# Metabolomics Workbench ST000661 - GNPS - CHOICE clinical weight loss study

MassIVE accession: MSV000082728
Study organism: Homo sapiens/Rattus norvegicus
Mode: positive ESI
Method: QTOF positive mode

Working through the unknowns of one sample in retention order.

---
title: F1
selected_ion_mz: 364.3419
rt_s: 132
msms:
- {x: 364.3419, rel_int: 260, ann: "precursor"}
- {x: 347.3158, rel_int: 999, ann: "C20H43O4+ (NH3 lost)"}
- {x: 346.2919, rel_int: 137}
- {x: 346.2171, rel_int: 117}
- {x: 151.0999, rel_int: 277}
- {x: 133.0877, rel_int: 103}
- {x: 89.0611, rel_int: 50}
- {x: 71.0881, rel_int: 53}
Best ion formula, uncertain: C20H46NO4+. This spectrum alone may not be enough to confirm it.
Possible structures for C20H42O4 [M+NH4]+ (probability): 0.24 2-[2-(2-tetradecoxyethoxy)ethoxy]ethanol, CCCCCCCCCCCCCCOCCOCCOCCO; 0.76 something else

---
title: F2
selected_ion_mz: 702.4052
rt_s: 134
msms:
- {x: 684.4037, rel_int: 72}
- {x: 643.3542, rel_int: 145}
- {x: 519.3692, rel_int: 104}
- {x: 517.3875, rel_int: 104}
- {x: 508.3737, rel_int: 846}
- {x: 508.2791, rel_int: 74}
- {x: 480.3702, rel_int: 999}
No formula scored well. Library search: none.

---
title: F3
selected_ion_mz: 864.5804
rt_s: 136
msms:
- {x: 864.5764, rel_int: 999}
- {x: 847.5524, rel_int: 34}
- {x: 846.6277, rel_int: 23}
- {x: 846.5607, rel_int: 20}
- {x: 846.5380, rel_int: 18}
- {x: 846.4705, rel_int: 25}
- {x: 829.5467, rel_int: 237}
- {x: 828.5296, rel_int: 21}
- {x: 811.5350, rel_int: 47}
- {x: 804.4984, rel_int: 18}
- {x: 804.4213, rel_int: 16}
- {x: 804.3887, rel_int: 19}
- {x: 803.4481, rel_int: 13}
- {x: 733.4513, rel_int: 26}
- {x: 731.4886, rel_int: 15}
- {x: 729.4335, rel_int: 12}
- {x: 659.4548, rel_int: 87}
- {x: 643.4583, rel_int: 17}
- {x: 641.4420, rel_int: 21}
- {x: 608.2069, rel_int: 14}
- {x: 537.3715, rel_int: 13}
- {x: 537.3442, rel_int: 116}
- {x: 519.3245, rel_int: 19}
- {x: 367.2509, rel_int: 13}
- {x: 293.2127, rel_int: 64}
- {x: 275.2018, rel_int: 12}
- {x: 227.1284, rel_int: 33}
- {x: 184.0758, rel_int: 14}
Neutral losses: NH3 to 847.5524, H2O + NH3 to 829.5467. No formula scored well. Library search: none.

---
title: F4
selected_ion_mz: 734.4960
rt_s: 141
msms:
- {x: 716.4592, rel_int: 999, ann: "C38H69O10P+•"}
- {x: 704.4620, rel_int: 273, ann: "C37H69O10P+•"}
- {x: 676.4427, rel_int: 335}
- {x: 674.4282, rel_int: 201}
- {x: 674.1681, rel_int: 67}
- {x: 616.1770, rel_int: 288}
- {x: 549.4566, rel_int: 121, ann: "C37H59NO2+•"}
- {x: 524.3642, rel_int: 472, ann: "C30H53O5P+•"}
- {x: 428.0093, rel_int: 107}
- {x: 277.2206, rel_int: 86}
- {x: 184.0731, rel_int: 935, ann: "C5H15NO4P+"}
Ion C38H73NO10P+, likely [M+H]+ of C38H72NO10P; structure open.

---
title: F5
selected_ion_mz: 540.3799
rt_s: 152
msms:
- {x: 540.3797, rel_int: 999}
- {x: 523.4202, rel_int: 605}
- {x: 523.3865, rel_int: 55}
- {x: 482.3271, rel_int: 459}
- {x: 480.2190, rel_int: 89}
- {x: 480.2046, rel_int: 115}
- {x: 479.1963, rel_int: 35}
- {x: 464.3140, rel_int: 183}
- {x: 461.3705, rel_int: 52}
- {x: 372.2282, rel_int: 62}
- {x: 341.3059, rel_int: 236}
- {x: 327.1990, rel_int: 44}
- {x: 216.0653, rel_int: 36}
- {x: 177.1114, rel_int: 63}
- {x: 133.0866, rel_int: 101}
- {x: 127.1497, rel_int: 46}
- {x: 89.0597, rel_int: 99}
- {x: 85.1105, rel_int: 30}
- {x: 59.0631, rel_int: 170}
Fragments with one fitting formula: 133.0866 C6H13O3+, 89.0597 C4H9O2+. No formula scored well. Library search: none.

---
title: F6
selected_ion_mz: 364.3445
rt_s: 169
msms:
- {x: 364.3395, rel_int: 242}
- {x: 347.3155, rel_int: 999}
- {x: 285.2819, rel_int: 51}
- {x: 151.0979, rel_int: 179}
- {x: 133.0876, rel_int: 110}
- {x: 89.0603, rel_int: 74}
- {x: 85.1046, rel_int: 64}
Fragments with one fitting formula: 89.0603 C4H9O2+. No formula scored well. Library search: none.

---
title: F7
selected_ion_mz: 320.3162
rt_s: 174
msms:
- {x: 303.2898, rel_int: 999, ann: "C18H39O3+ (NH3 lost)"}
- {x: 285.1653, rel_int: 47}
- {x: 107.0706, rel_int: 290, ann: "C4H11O3+"}
- {x: 89.0629, rel_int: 136}
- {x: 57.0746, rel_int: 61}
[M+NH4]+ of C18H38O3; a weak lead is 2-(2-tetradecoxyethoxy)ethanol, CCCCCCCCCCCCCCOCCOCCO or something close to it.
Possible structures for C18H38O3 [M+NH4]+ (probability): 0.61 2-(2-tetradecoxyethoxy)ethanol, CCCCCCCCCCCCCCOCCOCCO; 0.39 something else

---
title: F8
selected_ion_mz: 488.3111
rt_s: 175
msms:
- {x: 488.3123, rel_int: 999, ann: "precursor"}
- {x: 486.7679, rel_int: 49}
- {x: 445.2698, rel_int: 717, ann: "C21H43NaO6P+ (C2H5N lost)"}
- {x: 427.2599, rel_int: 107, ann: "C21H41NaO5P+ (C2H7NO lost)"}
- {x: 176.9919, rel_int: 61, ann: "C3H7NaO5P+"}
Probably LPE O-18:1, C23H48NO6P, as [M+Na]+.
